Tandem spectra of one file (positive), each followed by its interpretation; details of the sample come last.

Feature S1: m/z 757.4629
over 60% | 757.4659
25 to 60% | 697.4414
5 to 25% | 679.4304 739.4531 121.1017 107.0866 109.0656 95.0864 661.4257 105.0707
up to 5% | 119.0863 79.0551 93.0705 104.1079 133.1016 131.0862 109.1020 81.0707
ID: Ion C42H65N2O10+, likely [M+H]+ of C42H64N2O10; structure open. (p = 0.71). Eluted at 9.5 min.
Peak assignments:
m/z 757.4659 C42H65N2O10+ (precursor)
m/z 739.4531 C42H63N2O9+
m/z 697.4414 C40H61N2O8+
m/z 679.4304 C40H59N2O7+
m/z 119.0863 C9H11+
m/z 109.1020 C8H13+
m/z 109.0656 C7H9O+
m/z 107.0866 C8H11+
m/z 105.0707 C8H9+
m/z 104.1079 C5H14NO+
m/z 95.0864 C7H11+
m/z 93.0705 C7H9+
m/z 81.0707 C6H9+
m/z 79.0551 C6H7+

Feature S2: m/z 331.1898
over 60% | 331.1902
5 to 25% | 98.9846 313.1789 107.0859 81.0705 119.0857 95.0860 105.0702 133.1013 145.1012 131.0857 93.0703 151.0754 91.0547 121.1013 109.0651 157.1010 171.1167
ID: Ion formula C20H27O4+; adduct and structure open. (p = 0.99). Eluted at 9.3 min.
Peak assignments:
m/z 331.1902 C20H27O4+ (precursor)
m/z 171.1167 C13H15+
m/z 157.1010 C12H13+
m/z 151.0754 C9H11O2+
m/z 119.0857 C9H11+
m/z 109.0651 C7H9O+
m/z 107.0859 C8H11+
m/z 105.0702 C8H9+
m/z 95.0860 C7H11+
m/z 93.0703 C7H9+
m/z 91.0547 C7H7+
m/z 81.0705 C6H9+

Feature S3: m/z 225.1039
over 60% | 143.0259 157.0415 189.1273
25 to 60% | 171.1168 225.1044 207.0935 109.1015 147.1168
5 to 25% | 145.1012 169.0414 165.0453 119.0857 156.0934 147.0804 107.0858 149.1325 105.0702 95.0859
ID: Ion C13H18ClO+, likely [M+H]+ of C13H17ClO; structure open. (p = 0.89). Eluted at 9.7 min.
Peak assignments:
m/z 225.1044 C13H18ClO+ (precursor)
m/z 207.0935 C13H16Cl+
m/z 189.1273 C13H17O+
m/z 171.1168 C13H15+
m/z 169.0414 C9H10ClO+
m/z 157.0415 C8H10ClO+
m/z 149.1325 C11H17+
m/z 147.1168 C11H15+
m/z 147.0804 C10H11O+
m/z 143.0259 C7H8ClO+
m/z 119.0857 C9H11+
m/z 109.1015 C8H13+
m/z 107.0858 C8H11+
m/z 105.0702 C8H9+
m/z 95.0859 C7H11+

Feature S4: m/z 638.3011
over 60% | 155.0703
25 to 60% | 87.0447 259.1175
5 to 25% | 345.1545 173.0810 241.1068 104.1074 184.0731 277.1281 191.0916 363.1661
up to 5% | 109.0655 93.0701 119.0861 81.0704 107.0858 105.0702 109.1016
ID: [M+NH4]+ of C28H44O15, probably CC(O)CC(=O)OC(C)CC(=O)OC(C)CC(=O)OC(C)CC(=O)OC(C)CC(=O)OC(C)CC(=O)OC(C)CC(=O)O. (p = 0.72). Eluted at 8.9 min.
Peak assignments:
m/z 363.1661 C16H27O9+
m/z 345.1545 C16H25O8+
m/z 277.1281 C12H21O7+
m/z 259.1175 C12H19O6+
m/z 241.1068 C12H17O5+
m/z 191.0916 C8H15O5+
m/z 173.0810 C8H13O4+
m/z 155.0703 C8H11O3+
m/z 119.0861 C9H11+
m/z 109.1016 C8H13+
m/z 109.0655 C7H9O+
m/z 107.0858 C8H11+
m/z 105.0702 C8H9+
m/z 93.0701 C7H9+
m/z 87.0447 C4H7O2+
m/z 81.0704 C6H9+
Structure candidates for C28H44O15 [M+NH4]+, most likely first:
CC(O)CC(=O)OC(C)CC(=O)OC(C)CC(=O)OC(C)CC(=O)OC(C)CC(=O)OC(C)CC(=O)OC(C)CC(=O)O 0.72
none of these 0.28

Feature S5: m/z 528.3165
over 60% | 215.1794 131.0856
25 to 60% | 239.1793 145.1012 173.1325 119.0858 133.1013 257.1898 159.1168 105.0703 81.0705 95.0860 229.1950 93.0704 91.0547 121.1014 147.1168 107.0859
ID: Tentative composition C27H46NO9+. (p = 0.60). Eluted at 9.7 min.
Peak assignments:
m/z 257.1898 C18H25O+
m/z 239.1793 C18H23+
m/z 229.1950 C17H25+
m/z 215.1794 C16H23+
m/z 173.1325 C13H17+
m/z 159.1168 C12H15+
m/z 147.1168 C11H15+
m/z 119.0858 C9H11+
m/z 107.0859 C8H11+
m/z 105.0703 C8H9+
m/z 95.0860 C7H11+
m/z 93.0704 C7H9+
m/z 91.0547 C7H7+
m/z 81.0705 C6H9+

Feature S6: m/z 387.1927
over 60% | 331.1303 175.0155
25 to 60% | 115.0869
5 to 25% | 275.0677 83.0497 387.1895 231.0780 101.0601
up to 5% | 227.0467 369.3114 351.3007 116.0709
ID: Tentative composition C21H27N2O5+. A better scan would help confirm this. Eluted at 9.5 min.

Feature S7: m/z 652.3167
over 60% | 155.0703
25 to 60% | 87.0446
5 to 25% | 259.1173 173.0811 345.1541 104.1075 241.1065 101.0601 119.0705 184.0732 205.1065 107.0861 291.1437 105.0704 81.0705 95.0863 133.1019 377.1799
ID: Ion C29H50NO15+, likely [M+NH4]+ of C29H46O15; structure open. (p = 0.88). Eluted at 9.6 min.
Peak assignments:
m/z 377.1799 C17H29O9+
m/z 345.1541 C16H25O8+
m/z 291.1437 C13H23O7+
m/z 259.1173 C12H19O6+
m/z 241.1065 C12H17O5+
m/z 205.1065 C9H17O5+
m/z 173.0811 C8H13O4+
m/z 155.0703 C8H11O3+
m/z 119.0705 C5H11O3+
m/z 107.0861 C8H11+
m/z 105.0704 C8H9+
m/z 101.0601 C5H9O2+
m/z 95.0863 C7H11+
m/z 87.0446 C4H7O2+
m/z 81.0705 C6H9+
Structure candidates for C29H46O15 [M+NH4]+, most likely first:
COC(=O)CC(C)OC(=O)CC(C)OC(=O)CC(C)OC(=O)CC(C)OC(=O)CC(C)OC(=O)CC(C)OC(=O)CC(C)O (in silico) 0.15
none of these 0.85

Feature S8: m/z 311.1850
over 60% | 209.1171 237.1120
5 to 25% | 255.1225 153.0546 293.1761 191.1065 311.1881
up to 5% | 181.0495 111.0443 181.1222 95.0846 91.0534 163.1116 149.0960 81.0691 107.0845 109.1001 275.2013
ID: Ion C17H27O5+, likely [M+H]+ of C17H26O5; structure open. (p = 0.87). Eluted at 9.2 min.
Peak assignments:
m/z 311.1881 C17H27O5+ (precursor)
m/z 255.1225 C13H19O5+
m/z 237.1120 C13H17O4+
m/z 209.1171 C12H17O3+
m/z 191.1065 C12H15O2+
m/z 181.0495 C9H9O4+
m/z 153.0546 C8H9O3+
m/z 111.0443 C6H7O2+

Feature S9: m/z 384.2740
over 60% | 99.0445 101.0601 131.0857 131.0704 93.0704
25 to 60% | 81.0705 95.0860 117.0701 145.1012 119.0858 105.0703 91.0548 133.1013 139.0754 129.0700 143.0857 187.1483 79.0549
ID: Tentatively the lipid FA 20:4;O3 methyl ester (C21H34O5, [M+NH4]+). (p = 0.70). Eluted at 9.3 min.
Peak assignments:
m/z 187.1483 C14H19+
m/z 143.0857 C11H11+
m/z 139.0754 C8H11O2+
m/z 131.0704 C6H11O3+
m/z 129.0700 C10H9+
m/z 119.0858 C9H11+
m/z 117.0701 C9H9+
m/z 105.0703 C8H9+
m/z 101.0601 C5H9O2+
m/z 99.0445 C5H7O2+
m/z 95.0860 C7H11+
m/z 93.0704 C7H9+
m/z 91.0548 C7H7+
m/z 81.0705 C6H9+
m/z 79.0549 C6H7+

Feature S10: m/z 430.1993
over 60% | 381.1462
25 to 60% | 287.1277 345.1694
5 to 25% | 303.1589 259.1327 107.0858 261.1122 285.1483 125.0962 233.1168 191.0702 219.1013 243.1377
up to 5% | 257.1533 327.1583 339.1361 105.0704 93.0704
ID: Tentative composition C21H33ClNO6+. (p = 0.59). Eluted at 9.1 min.
Peak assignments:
m/z 381.1462 C20H26ClO5+
m/z 345.1694 C17H28ClNO4+•
m/z 303.1589 C18H23O4+
m/z 287.1277 C14H22ClNO3+•
m/z 285.1483 C18H21O3+
m/z 233.1168 C14H17O3+
m/z 219.1013 C13H15O3+
m/z 191.0702 C11H11O3+
m/z 125.0962 C8H13O+
m/z 107.0858 C8H11+

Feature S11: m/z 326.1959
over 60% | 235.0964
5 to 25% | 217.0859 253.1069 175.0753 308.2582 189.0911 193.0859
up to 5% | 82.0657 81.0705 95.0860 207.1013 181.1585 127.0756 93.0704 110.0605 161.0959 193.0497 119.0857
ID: Tentative composition C17H28NO5+. Some main peaks are unassigned, so the spectrum may be mixed. Eluted at 9.2 min.

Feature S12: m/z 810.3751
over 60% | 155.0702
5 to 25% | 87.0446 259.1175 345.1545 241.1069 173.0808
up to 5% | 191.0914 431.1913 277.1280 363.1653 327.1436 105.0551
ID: [M+NH4]+ of C36H56O19, probably CC(O)CC(=O)OC(C)CC(=O)OC(C)CC(=O)OC(C)CC(=O)OC(C)CC(=O)OC(C)CC(=O)OC(C)CC(=O)OC(C)CC(=O)OC(C)CC(=O)O. Likely class: Carboxylic acids and derivatives. (p = 0.75). Eluted at 9.6 min.
Peak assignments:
m/z 345.1545 C16H25O8+
m/z 259.1175 C12H19O6+
m/z 241.1069 C12H17O5+
m/z 173.0808 C8H13O4+
m/z 155.0702 C8H11O3+
m/z 87.0446 C4H7O2+
Structure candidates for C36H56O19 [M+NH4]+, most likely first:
CC(O)CC(=O)OC(C)CC(=O)OC(C)CC(=O)OC(C)CC(=O)OC(C)CC(=O)OC(C)CC(=O)OC(C)CC(=O)OC(C)CC(=O)OC(C)CC(=O)O 0.75
none of these 0.25

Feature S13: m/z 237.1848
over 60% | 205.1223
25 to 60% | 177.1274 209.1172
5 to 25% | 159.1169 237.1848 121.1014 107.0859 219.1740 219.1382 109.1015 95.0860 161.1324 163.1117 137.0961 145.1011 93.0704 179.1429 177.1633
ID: Ion formula C15H25O2+; adduct and structure open. (p = 1.00). Eluted at 9.2 min.
Peak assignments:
m/z 237.1848 C15H25O2+ (precursor)
m/z 219.1740 C15H23O+
m/z 179.1429 C12H19O+
m/z 177.1633 C13H21+
m/z 177.1274 C12H17O+
m/z 163.1117 C11H15O+
m/z 161.1324 C12H17+
m/z 159.1169 C12H15+
m/z 137.0961 C9H13O+
m/z 109.1015 C8H13+
m/z 107.0859 C8H11+
m/z 95.0860 C7H11+
m/z 93.0704 C7H9+

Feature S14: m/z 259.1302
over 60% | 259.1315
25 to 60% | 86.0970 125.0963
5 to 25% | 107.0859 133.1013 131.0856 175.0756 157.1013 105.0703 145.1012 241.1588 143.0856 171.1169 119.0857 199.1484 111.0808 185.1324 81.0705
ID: Small ions: 125.0963 C8H13O+, 119.0857 C9H11+, 111.0808 C7H11O+, 107.0859 C8H11+, 105.0703 C8H9+. Eluted at 9.4 min.

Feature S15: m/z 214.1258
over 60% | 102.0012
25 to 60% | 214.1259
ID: [M+H]+ of C11H19NOS, probably Octhilinone, CCCCCCCCn1sccc1=O. (p = 0.86). Eluted at 9.6 min.
Peak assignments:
m/z 214.1259 C11H20NOS+ (precursor)
m/z 102.0012 C3H4NOS+
Structure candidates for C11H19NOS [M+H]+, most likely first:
Octhilinone, CCCCCCCCn1sccc1=O 0.86
2-octoxy-1,3-thiazole, CCCCCCCCOc1nccs1 0.06
none of these 0.08

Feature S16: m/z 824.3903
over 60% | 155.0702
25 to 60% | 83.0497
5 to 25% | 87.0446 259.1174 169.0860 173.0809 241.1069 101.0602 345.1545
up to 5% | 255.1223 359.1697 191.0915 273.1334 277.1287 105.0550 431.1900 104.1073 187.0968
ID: Ion C37H62NO19+, likely [M+NH4]+ of C37H58O19; structure open. (p = 0.81). Eluted at 9.8 min.
Peak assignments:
m/z 359.1697 C17H27O8+
m/z 345.1545 C16H25O8+
m/z 259.1174 C12H19O6+
m/z 255.1223 C13H19O5+
m/z 241.1069 C12H17O5+
m/z 191.0915 C8H15O5+
m/z 173.0809 C8H13O4+
m/z 169.0860 C9H13O3+
m/z 155.0702 C8H11O3+
m/z 101.0602 C5H9O2+
m/z 87.0446 C4H7O2+
m/z 83.0497 C5H7O+
Structure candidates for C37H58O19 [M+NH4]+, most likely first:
COC(=O)CC(C)OC(=O)CC(C)OC(=O)CC(C)OC(=O)CC(C)OC(=O)CC(C)OC(=O)CC(C)OC(=O)CC(C)OC(=O)CC(C)OC(=O)CC(C)O (in silico) 0.11
none of these 0.89

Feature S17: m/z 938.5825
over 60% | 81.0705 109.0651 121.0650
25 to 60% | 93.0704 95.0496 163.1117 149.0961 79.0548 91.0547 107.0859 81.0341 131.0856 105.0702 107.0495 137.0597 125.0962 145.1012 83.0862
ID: Ion C50H84NO15+, likely [M+NH4]+ of C50H80O15; structure open. (p = 0.82). Eluted at 8.9 min.
Peak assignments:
m/z 163.1117 C11H15O+
m/z 149.0961 C10H13O+
m/z 137.0597 C8H9O2+
m/z 125.0962 C8H13O+
m/z 121.0650 C8H9O+
m/z 109.0651 C7H9O+
m/z 107.0859 C8H11+
m/z 107.0495 C7H7O+
m/z 105.0702 C8H9+
m/z 95.0496 C6H7O+
m/z 93.0704 C7H9+
m/z 91.0547 C7H7+
m/z 83.0862 C6H11+
m/z 81.0705 C6H9+
m/z 81.0341 C5H5O+
m/z 79.0548 C6H7+

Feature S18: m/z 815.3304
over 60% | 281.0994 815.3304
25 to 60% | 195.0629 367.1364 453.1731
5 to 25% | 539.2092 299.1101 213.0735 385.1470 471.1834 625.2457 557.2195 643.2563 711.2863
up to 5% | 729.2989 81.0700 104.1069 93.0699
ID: [M+Na]+ of C36H56O19, probably CC(O)CC(=O)OC(C)CC(=O)OC(C)CC(=O)OC(C)CC(=O)OC(C)CC(=O)OC(C)CC(=O)OC(C)CC(=O)OC(C)CC(=O)OC(C)CC(=O)O. Likely class: Carboxylic acids and derivatives. (p = 0.78). Eluted at 9.6 min.
Peak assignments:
m/z 815.3304 C36H56NaO19+ (precursor)
m/z 643.2563 C28H44NaO15+
m/z 625.2457 C28H42NaO14+
m/z 557.2195 C24H38NaO13+
m/z 539.2092 C24H36NaO12+
m/z 471.1834 C20H32NaO11+
m/z 453.1731 C20H30NaO10+
m/z 385.1470 C16H26NaO9+
m/z 367.1364 C16H24NaO8+
m/z 299.1101 C12H20NaO7+
m/z 281.0994 C12H18NaO6+
m/z 213.0735 C8H14NaO5+
m/z 195.0629 C8H12NaO4+
Structure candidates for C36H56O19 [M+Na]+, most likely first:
CC(O)CC(=O)OC(C)CC(=O)OC(C)CC(=O)OC(C)CC(=O)OC(C)CC(=O)OC(C)CC(=O)OC(C)CC(=O)OC(C)CC(=O)OC(C)CC(=O)O 0.78
none of these 0.22

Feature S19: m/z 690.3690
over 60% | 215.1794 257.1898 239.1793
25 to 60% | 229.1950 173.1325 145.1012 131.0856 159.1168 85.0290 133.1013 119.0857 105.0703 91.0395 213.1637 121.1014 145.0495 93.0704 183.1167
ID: Tentative composition C33H56NO14+. Eluted at 9.2 min.
Peak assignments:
m/z 257.1898 C18H25O+
m/z 239.1793 C18H23+
m/z 229.1950 C17H25+
m/z 215.1794 C16H23+
m/z 213.1637 C16H21+
m/z 183.1167 C14H15+
m/z 173.1325 C13H17+
m/z 159.1168 C12H15+
m/z 145.0495 C6H9O4+
m/z 119.0857 C9H11+
m/z 105.0703 C8H9+
m/z 93.0704 C7H9+
m/z 91.0395 C3H7O3+
m/z 85.0290 C4H5O2+

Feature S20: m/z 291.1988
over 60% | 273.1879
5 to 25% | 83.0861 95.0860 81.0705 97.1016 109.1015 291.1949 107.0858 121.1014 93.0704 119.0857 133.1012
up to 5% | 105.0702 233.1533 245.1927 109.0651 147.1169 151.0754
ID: Mass differences fit H2O to 273.1879. Ranked ion formulas (unconfirmed): C15H31O3S+ 0.71. Top candidate: [M+H]+ of C15H30O3S. Under C15H31O3S+: peaks explained: 273.1879 C15H29O2S+, 245.1927 C14H29OS+, 147.1169 C11H15+, 119.0857 C9H11+, 109.1015 C8H13+, 109.0651 C7H9O+, 107.0858 C8H11+, 105.0702 C8H9+, 97.1016 C7H13+, 95.0860 C7H11+, 93.0704 C7H9+, 83.0861 C6H11+, 81.0705 C6H9+. Eluted at 8.8 min.

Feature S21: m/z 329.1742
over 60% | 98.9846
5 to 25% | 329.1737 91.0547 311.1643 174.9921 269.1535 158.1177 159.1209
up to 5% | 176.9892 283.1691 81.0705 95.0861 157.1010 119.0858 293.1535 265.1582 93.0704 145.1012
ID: Ion formula C20H25O4+; adduct and structure open. A better scan would help confirm this. Some main peaks are unassigned, so the spectrum may be mixed. Eluted at 9.2 min.

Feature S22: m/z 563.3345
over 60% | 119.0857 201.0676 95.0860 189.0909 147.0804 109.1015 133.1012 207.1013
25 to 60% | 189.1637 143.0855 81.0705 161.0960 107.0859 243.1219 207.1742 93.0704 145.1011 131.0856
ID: Small ions: 143.0855 C11H11+, 119.0857 C9H11+, 109.1015 C8H13+, 107.0859 C8H11+, 95.0860 C7H11+, 93.0704 C7H9+, 81.0705 C6H9+. Ranked ion formulas (unconfirmed): C28H52O9P+ 0.41. Eluted at 9.7 min.

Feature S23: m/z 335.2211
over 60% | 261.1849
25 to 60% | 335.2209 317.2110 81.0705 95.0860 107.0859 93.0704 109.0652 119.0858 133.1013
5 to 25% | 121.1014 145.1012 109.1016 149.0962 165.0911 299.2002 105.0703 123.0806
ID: Ion C20H31O4+, likely [M+H]+ of C20H30O4; structure open. (p = 0.82). Eluted at 9.6 min.
Peak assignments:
m/z 335.2209 C20H31O4+ (precursor)
m/z 317.2110 C20H29O3+
m/z 299.2002 C20H27O2+
m/z 261.1849 C17H25O2+
m/z 165.0911 C10H13O2+
m/z 149.0962 C10H13O+
m/z 123.0806 C8H11O+
m/z 119.0858 C9H11+
m/z 109.1016 C8H13+
m/z 109.0652 C7H9O+
m/z 107.0859 C8H11+
m/z 105.0703 C8H9+
m/z 95.0860 C7H11+
m/z 93.0704 C7H9+
m/z 81.0705 C6H9+

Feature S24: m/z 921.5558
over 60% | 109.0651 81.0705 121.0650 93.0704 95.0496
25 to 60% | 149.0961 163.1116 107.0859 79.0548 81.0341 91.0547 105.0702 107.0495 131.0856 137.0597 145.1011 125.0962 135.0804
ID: Tentative composition C50H81O15+. (p = 0.55). Eluted at 8.9 min.
Peak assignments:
m/z 163.1116 C11H15O+
m/z 149.0961 C10H13O+
m/z 137.0597 C8H9O2+
m/z 135.0804 C9H11O+
m/z 125.0962 C8H13O+
m/z 121.0650 C8H9O+
m/z 109.0651 C7H9O+
m/z 107.0859 C8H11+
m/z 107.0495 C7H7O+
m/z 105.0702 C8H9+
m/z 95.0496 C6H7O+
m/z 93.0704 C7H9+
m/z 91.0547 C7H7+
m/z 81.0705 C6H9+
m/z 81.0341 C5H5O+
m/z 79.0548 C6H7+

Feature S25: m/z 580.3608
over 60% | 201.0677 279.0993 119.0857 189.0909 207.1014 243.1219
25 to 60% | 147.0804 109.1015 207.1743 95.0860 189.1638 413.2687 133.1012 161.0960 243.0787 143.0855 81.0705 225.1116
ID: Small ions: 143.0855 C11H11+, 119.0857 C9H11+, 109.1015 C8H13+, 95.0860 C7H11+. Ranked ion formulas (unconfirmed): C33H51NNaO6+ 0.08. Eluted at 9.7 min.

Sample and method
Source given for the study: environmental samples
Instrument: Q Exactive
Extract: PPL solid-phase extraction
Material: seawater dissolved organic matter
Project: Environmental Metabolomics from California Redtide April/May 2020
